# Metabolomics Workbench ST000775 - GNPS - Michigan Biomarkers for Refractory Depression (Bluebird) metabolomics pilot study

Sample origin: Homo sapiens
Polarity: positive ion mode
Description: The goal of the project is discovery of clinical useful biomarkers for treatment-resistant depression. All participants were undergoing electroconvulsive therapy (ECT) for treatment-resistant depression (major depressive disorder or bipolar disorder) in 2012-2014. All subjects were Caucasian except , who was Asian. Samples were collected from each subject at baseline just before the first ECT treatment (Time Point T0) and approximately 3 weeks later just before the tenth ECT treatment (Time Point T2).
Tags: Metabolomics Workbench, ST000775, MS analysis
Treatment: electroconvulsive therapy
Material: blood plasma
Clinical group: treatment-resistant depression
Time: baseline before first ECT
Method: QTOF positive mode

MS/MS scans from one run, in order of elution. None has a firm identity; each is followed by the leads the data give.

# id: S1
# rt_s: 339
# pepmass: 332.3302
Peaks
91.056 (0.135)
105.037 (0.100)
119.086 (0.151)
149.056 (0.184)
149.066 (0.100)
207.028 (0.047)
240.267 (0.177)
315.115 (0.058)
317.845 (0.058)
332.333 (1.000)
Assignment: Tentative composition C23H42N+. This spectrum alone may not be enough to confirm it.

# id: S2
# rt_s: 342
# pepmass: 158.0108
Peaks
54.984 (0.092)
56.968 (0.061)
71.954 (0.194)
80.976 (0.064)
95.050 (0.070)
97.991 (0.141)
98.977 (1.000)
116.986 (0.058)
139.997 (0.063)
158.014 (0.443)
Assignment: Likely inorganic or metal-containing ion. Estimated probability 0.80.

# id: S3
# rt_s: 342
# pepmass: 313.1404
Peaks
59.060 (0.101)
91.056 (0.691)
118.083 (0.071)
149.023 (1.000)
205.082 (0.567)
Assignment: Small ions: 91.056 C7H7+, 59.060 C2H7N2+.

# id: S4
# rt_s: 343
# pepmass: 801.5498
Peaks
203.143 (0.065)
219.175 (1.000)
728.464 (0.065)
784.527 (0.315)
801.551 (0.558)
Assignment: Tentatively Irganox 3114, CC(C)(C)c1cc(Cn2c(=O)n(Cc3cc(C(C)(C)C)c(O)c(C(C)(C)C)c3)c(=O)n(Cc3cc(C(C)(C)C)c(O)c(C(C)(C)C)c3)c2=O)cc(C(C)(C)C)c1O (C48H69N3O6, [M+NH4]+). Class: Benzene and substituted derivatives. Estimated probability 0.66.
Peak formulas, by exact mass: m/z 203.143 C14H19O+ | m/z 219.175 C15H23O+ | m/z 728.464 C44H62N3O6+ | m/z 784.527 C48H70N3O6+ | m/z 801.551 C48H73N4O6+ precursor
Structure candidates for C48H69N3O6 [M+NH4]+, most likely first: Irganox 3114, CC(C)(C)c1cc(Cn2c(=O)n(Cc3cc(C(C)(C)C)c(O)c(C(C)(C)C)c3)c(=O)n(Cc3cc(C(C)(C)C)c(O)c(C(C)(C)C)c3)c2=O)cc(C(C)(C)C)c1O, p=66% | other, p=34%

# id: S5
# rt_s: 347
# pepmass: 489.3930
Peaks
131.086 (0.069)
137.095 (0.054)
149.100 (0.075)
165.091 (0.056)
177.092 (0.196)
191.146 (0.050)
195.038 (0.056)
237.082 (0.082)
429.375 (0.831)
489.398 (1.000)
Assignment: Tentative composition C31H53O4+. Estimated probability 0.87.
Peak formulas, by exact mass: m/z 131.086 C10H11+ | m/z 165.091 C10H13O2+ | m/z 177.092 C11H13O2+ | m/z 429.375 C29H49O2+ | m/z 489.398 C31H53O4+ precursor

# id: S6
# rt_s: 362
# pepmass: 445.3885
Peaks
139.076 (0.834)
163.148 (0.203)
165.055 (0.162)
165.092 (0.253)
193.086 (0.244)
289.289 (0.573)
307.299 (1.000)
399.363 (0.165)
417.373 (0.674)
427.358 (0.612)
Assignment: Unassigned.

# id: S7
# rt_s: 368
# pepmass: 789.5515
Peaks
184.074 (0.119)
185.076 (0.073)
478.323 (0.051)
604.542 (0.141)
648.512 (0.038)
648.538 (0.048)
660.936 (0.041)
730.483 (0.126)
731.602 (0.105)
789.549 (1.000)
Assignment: Precursor loses C3H9N to 730.483, C2H8NO4P to 648.538.

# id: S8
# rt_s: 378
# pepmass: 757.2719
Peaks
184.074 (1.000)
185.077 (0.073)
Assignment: Formula candidates: C42H42N2NaO10+, score 0.45.

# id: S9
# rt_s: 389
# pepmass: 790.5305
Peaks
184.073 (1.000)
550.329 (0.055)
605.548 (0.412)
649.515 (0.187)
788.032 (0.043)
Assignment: Tentative composition C45H77NO8P+. Estimated probability 0.85.
Peak formulas, by exact mass: m/z 184.073 C5H15NO4P+ | m/z 550.329 C30H49NO6P+

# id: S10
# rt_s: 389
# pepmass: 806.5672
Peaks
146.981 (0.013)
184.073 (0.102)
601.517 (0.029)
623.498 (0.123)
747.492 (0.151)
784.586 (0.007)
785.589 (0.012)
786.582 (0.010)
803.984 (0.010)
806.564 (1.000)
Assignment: Probably PC 36:3, C44H82NO8P, as [M+Na]+. Estimated probability 0.82.
Peak formulas, by exact mass: m/z 747.492 C41H73NaO8P+ | m/z 806.564 C44H82NNaO8P+ precursor

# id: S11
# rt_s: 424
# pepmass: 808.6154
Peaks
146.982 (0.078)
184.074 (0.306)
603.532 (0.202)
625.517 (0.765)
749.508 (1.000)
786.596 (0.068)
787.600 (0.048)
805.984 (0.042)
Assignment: Tentative composition C45H88NNaO7P+. Another ion of the same compound would help confirm this. Estimated probability 0.66.
Peak formulas, by exact mass: m/z 146.982 C2H5NaO4P+

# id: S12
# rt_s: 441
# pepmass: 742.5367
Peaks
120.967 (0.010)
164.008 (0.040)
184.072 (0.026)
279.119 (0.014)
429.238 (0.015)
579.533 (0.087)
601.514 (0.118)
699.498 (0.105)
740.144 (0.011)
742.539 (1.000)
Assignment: Tentative composition C39H78NNaO8P+. Class: Glycerophospholipids. Estimated probability 0.87.
Peak formulas, by exact mass: m/z 429.238 C20H39NaO6P+ | m/z 699.498 C37H73NaO8P+ | m/z 742.539 C39H78NNaO8P+ precursor

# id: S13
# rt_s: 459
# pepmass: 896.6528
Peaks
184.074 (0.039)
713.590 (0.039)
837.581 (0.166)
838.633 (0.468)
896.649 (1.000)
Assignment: Ion formula C52H92NNaO7P+; adduct and structure open.

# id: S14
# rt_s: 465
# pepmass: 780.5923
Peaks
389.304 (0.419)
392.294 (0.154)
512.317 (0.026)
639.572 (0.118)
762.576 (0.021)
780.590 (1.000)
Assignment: A weak lead: PE O-40:5, C45H82NO7P, [M+H]+. Estimated probability 0.52.
Peak formulas, by exact mass: m/z 389.304 C25H41O3+ | m/z 512.317 C27H47NO6P+ | m/z 639.572 C43H75O3+ | m/z 780.590 C45H83NO7P+ precursor

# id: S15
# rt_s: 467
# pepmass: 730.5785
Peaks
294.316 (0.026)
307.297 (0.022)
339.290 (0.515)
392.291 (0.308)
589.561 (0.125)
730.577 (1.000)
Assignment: A weak lead: PE O-36:2, C41H80NO7P, [M+H]+. Estimated probability 0.54.
Peak formulas, by exact mass: m/z 294.316 C20H40N+ | m/z 339.290 C21H39O3+ | m/z 392.291 C20H43NO4P+ | m/z 589.561 C39H73O3+ | m/z 730.577 C41H81NO7P+ precursor
